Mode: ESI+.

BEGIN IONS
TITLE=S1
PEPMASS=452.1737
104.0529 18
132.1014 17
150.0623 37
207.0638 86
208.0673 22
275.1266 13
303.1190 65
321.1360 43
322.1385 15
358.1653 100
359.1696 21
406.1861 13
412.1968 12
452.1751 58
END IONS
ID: Main product ions: 358.1653 C20H24NO5+, 303.1190 C21H19S+, 207.0638 C11H11O4+. [M+H]+ of C22H29NO7S; best candidate, uncertain: COc1c(C)c2c(c(O)c1CC=C(C)CCC(=O)NC(CCSC)C(=O)O)C(=O)OC2. RT = 4.5 min.
Chance of each structure for C22H29NO7S [M+H]+: COc1c(C)c2c(c(O)c1CC=C(C)CCC(=O)NC(CCSC)C(=O)O)C(=O)OC2, p=0.67; none of these, p=0.33

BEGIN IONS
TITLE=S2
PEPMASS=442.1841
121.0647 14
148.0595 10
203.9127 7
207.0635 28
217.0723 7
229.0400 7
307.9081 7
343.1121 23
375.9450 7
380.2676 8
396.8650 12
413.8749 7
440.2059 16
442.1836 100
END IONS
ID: Tentative composition C22H29NNaO7+. Another ion of the same compound would help confirm this. RT = 4.6 min

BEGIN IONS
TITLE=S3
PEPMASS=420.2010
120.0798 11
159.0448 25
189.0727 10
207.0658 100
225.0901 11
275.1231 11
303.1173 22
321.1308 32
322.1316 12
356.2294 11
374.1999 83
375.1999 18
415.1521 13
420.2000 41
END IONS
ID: Main product ions: 225.0901 C15H13O2+, 120.0798 C8H10N+. C22H30NO7+; most likely C22H29NO7 as [M+H]+. No structure assigned. RT = 4.6 min

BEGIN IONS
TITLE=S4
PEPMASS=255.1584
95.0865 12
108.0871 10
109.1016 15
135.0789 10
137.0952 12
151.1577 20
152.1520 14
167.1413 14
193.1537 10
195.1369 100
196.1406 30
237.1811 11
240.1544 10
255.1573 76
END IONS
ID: Mass differences fit C2H4O2 to 195.1369, C6H10O4 to 109.1016. Tentative composition C14H23O4+. This scan alone may not settle the call. RT = 4.6 min

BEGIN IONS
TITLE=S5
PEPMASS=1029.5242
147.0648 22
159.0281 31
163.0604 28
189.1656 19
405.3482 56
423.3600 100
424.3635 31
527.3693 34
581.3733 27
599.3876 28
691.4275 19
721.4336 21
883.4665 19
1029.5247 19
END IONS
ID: Mass differences fit C6H10O4 to 883.4665. Likely 3-(4'O-Malonyl)Rha(1-2)Gal(1-2)GluA-Soyasaponenol B( NMR), CC1OC(OC2C(OC3C(OC4CCC5(C)C(CCC6(C)C5CC=C5C7CC(C)(C)CC(O)C7(C)CCC56C)C4(C)CO)OC(C(=O)O)C(O)C3O)OC(CO)C(O)C2O)C(O)C(O)C1OC(=O)CC(=O)O or a close isomer (C51H80O21, [M+H]+). RT = 4.6 min.
Chance of each structure for C51H80O21 [M+H]+: 3-(4'O-Malonyl)Rha(1-2)Gal(1-2)GluA-Soyasaponenol B( NMR), CC1OC(OC2C(OC3C(OC4CCC5(C)C(CCC6(C)C5CC=C5C7CC(C)(C)CC(O)C7(C)CCC56C)C4(C)CO)OC(C(=O)O)C(O)C3O)OC(CO)C(O)C2O)C(O)C(O)C1OC(=O)CC(=O)O, p=0.38; Pisumsaponin I, CC1OC(OC2C(OC3C(OC4CCC5(C)C(CCC6(C)C5CC=C5C7CC(C)(C)CC(OC(=O)CC(=O)O)C7(C)CCC56C)C4(C)CO)OC(C(=O)O)C(O)C3O)OC(CO)C(O)C2O)C(O)C(O)C1O, p=0.14; none of these, p=0.48

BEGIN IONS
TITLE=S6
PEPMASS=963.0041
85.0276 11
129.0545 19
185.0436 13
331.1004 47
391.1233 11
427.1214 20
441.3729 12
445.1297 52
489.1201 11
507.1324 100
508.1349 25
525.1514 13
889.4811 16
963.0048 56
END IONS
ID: By mass alone: 129.0545 C6H9O3+, 85.0276 C4H5O2+. No formula scored well. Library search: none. RT = 4.8 min

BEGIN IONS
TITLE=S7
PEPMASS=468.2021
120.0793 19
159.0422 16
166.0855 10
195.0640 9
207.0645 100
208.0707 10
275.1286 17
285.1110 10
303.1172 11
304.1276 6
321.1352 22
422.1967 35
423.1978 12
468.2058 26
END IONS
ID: Mass differences fit CH2O2 to 422.1967. [M+H]+ of C26H29NO7; best candidate, uncertain: COc1c(C)c2c(c(O)c1CC=C(C)CCC(=O)NC(Cc1ccccc1)C(=O)O)C(=O)OC2. RT = 4.9 min.
Chance of each structure for C26H29NO7 [M+H]+: COc1c(C)c2c(c(O)c1CC=C(C)CCC(=O)NC(Cc1ccccc1)C(=O)O)C(=O)OC2, p=0.64; none of these, p=0.36

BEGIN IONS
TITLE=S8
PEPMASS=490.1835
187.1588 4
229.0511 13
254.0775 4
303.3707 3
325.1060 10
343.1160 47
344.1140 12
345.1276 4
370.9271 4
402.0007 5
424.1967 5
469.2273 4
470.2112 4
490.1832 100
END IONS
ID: Tentative composition C26H29NNaO7+. RT = 4.9 min

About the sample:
Sample origin: Homo sapiens
Mass spectrometer: maXis impact HD
This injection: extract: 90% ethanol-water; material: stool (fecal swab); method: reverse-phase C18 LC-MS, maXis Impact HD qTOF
Study: American Gut Phase 1 - Metabolomics
